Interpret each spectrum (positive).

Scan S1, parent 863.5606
100.9897 67
109.0993 86 C8H13+
123.1170 63 C9H15+
135.1179 95 C10H15+
150.9938 57
174.8095 69
184.0716 163
261.1410 73
263.2378 59 C18H31O+
264.2444 64
268.2708 59
273.2814 70
309.1000 73
313.2884 58 C23H37+
337.9998 58
341.3065 119 C21H41O3+
345.2906 67
403.1383 66
438.0856 58
511.2704 61
514.2673 63
540.2309 66
540.3697 58
542.5508 61
579.3112 67 C24H52O13P+
594.7701 61
596.6985 58
601.5203 86 C39H69O4+
603.5335 999 C39H71O4+
604.5400 298
605.5352 160
606.5591 81
625.6163 65 C40H81O4+
652.5262 58
666.4824 63
670.6572 88
Annotation: C45H84O13P+; most likely C45H83O13P as [M+H]+. No structure assigned. Likely class: Glycerophospholipids. (p = 0.76). tR 12.9 min.

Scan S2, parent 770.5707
97.0998 92 C7H13+
109.1026 247
123.1161 106 C9H15+
127.1580 90
131.0884 117
135.1180 109 C10H15+
142.9314 106
158.9687 104 CH4O7P+
161.1315 90 C12H17+
163.1512 109
164.0099 175 C4H7NO4P+
165.1631 104 C12H21+
184.0718 999 C5H15NO4P+
190.1601 117 C13H20N+
203.1836 94
215.1714 111
332.2910 94
342.3163 102 C24H40N+
357.1510 92
369.3415 98
378.9963 143
464.8546 100
511.2797 107
548.3426 119
572.8301 109
621.3777 106
626.5102 109
627.5399 409
628.5319 96
629.5445 405 C41H73O4+
630.5424 189 C40H72NO4+
631.5659 107 C41H75O4+
725.4990 92
731.4832 211
731.5242 96
767.5093 156
Annotation: Ion formula probably C43H81NO8P+. Likely class: Glycerophospholipids. (p = 0.60). tR 14.1 min.

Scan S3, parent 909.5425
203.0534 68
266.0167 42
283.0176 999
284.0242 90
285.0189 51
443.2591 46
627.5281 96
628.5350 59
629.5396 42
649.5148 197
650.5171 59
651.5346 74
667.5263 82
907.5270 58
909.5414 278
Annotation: C47H83NaO13P+; most likely C47H83O13P as [M+Na]+. No structure assigned. Likely class: Glycerophospholipids. (p = 0.79). tR 12.3 min.

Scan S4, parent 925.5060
136.0706 110
223.1139 113
280.9787 97
281.9727 91
283.0312 110
285.7180 94
298.9886 164
341.3053 243 C21H41O3+
342.3125 110
343.1915 391
361.1970 220
397.7185 99
442.0228 105
479.1921 127
489.7094 89
497.1717 107
532.4467 97
561.2475 89
583.3760 99
585.2020 124 C20H43O15P2+
586.2021 95
599.2540 89 C22H49O14P2+
638.7267 102
642.3079 92
700.2990 89
704.8673 94
707.3740 110
714.0751 91
714.3995 91
717.2802 110
724.3936 103
763.0649 89
785.4255 99
859.1226 91
917.7045 91
925.5057 999 C45H83O15P2+ precursor
Annotation: Tentatively CCCCCC=CCC=CCCCCCCCC(=O)OCC(O)COP(=O)(O)OCC(O)COP(=O)(O)OCC(O)COC(=O)CCCCCCCC=CCC=CCCCCC or a related isomer (C45H82O15P2, [M+H]+). A better scan would help confirm this. (p = 0.62). tR 11.9 min.
Structure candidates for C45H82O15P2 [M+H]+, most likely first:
- CCCCCC=CCC=CCCCCCCCC(=O)OCC(O)COP(=O)(O)OCC(O)COP(=O)(O)OCC(O)COC(=O)CCCCCCCC=CCC=CCCCCC: 0.25
- DLCL 36:4, CCCCCC=CC=CCCCCCCCCC(=O)OCC(O)COP(=O)(O)OCC(O)COP(=O)(O)OCC(O)COC(=O)CCCCCCCCC=CC=CCCCCC: 0.03
- CCC=CC=CC=CCCCCCCCCCC(=O)OCC(O)COP(=O)(O)OCC(O)COP(=O)(O)OCC(O)COC(=O)CCCCCCCCCC=CCCCCCC: 0.03
- something else: 0.69

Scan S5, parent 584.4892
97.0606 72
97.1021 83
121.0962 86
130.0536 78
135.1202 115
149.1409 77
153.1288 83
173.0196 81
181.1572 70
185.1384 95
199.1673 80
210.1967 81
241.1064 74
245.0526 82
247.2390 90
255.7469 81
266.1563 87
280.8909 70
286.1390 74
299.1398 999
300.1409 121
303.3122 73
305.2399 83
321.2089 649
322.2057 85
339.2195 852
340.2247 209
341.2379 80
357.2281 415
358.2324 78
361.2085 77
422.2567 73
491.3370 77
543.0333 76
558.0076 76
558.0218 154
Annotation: Small ions: 149.1409 C5H17N4O+, 97.1021 C7H13+. Formula: undetermined. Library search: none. tR 11.6 min.

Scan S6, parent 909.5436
265.0051 65
283.0192 999
284.0258 65
341.3023 52 C21H41O3+
627.5335 65
628.5453 44
649.5090 97
909.5394 228 C47H83NaO13P+ precursor
Annotation: C47H83NaO13P+; most likely C47H83O13P as [M+Na]+. No structure assigned. Likely class: Glycerophospholipids. (p = 0.80). tR 12.8 min.

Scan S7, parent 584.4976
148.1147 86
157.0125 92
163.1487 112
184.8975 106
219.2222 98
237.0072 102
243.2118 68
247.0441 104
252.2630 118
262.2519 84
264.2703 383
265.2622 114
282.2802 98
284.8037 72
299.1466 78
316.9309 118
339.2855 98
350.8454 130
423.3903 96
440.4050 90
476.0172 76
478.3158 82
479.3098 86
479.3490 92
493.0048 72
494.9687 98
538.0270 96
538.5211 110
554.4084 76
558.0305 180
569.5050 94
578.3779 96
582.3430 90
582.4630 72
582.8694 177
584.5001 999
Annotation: Ion formula probably C38H66NO3+. A better scan would help confirm this. tR 13.7 min.

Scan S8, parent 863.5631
107.0891 78
109.1005 67 C8H13+
121.1181 80
123.1150 64 C9H15+
125.1261 73
133.1012 67 C10H13+
134.1042 72
184.0736 72
186.0765 64
188.0500 93
194.1686 62
209.0613 74
240.0562 71
263.2381 126 C18H31O+
268.2742 126
283.0240 68
284.0137 72
335.0937 84
403.7500 95
438.9442 67
474.4551 84
544.3372 80
564.7795 66
600.5113 73
600.8332 66
602.5195 83
603.5324 999 C39H71O4+
604.5312 303
605.5490 72 C39H73O4+
608.7914 66
633.3610 63 C28H58O13P+
651.3322 77
663.0769 64
717.9036 71
779.7515 84
847.6342 80
Annotation: C45H84O13P+; most likely C45H83O13P as [M+H]+. No structure assigned. Likely class: Glycerophospholipids. (p = 0.76). tR 12.1 min.

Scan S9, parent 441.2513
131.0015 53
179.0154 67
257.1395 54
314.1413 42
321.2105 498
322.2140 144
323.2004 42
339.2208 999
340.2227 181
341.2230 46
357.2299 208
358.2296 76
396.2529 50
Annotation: Formula candidates: C20H43O6P2+ 0.26. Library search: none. tR 10.8 min.

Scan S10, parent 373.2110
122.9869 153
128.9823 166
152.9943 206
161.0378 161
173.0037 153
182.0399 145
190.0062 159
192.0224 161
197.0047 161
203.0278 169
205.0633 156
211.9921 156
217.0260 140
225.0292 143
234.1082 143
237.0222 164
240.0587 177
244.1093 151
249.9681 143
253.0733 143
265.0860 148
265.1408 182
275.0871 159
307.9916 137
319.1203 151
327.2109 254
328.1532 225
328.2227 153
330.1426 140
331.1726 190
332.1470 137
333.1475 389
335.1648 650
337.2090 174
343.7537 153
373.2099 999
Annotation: Neutral losses: C2H7N to 328.1532. Formula: undetermined. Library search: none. tR 10.9 min.

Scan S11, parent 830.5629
73.0738 112
107.0858 174 C8H11+
109.0983 99
111.1179 96 C8H15+
119.0854 135 C9H11+
146.9825 819
184.0730 999
187.0144 92
245.0651 92
329.0049 101
341.3095 90
447.2810 187
463.2683 124
469.2890 120
478.3477 97
490.2335 99
525.2976 99
531.2808 105 C28H45NaO6P+
546.2892 103 C28H46NNaO6P+
546.4241 97
575.4972 126
625.5185 157
626.5344 109
627.5257 116
638.2941 99
647.5021 804
648.5087 337
650.4935 135
691.4631 101
770.5707 92
771.4846 785 C43H73NaO8P+
772.4869 337
804.5541 105
827.6935 101
828.6802 99
830.5687 913
Annotation: Ion formula probably C46H82NNaO8P+. (p = 0.59). tR 13.6 min.

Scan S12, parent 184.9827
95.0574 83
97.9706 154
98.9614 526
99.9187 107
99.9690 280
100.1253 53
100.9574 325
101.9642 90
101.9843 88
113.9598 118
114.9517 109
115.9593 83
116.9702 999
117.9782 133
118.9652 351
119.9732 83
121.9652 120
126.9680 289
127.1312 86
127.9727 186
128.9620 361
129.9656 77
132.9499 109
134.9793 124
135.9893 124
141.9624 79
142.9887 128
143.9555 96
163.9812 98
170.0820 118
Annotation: Likely inorganic or metal-containing ion. (p = 0.80). tR 15.7 min.

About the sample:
Organism: Mus musculus
Mass spectrometer: maXis
Preparation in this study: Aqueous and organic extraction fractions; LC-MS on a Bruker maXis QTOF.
This injection: extract: aqueous
Project: Mouse dataset
Tags: Mouse
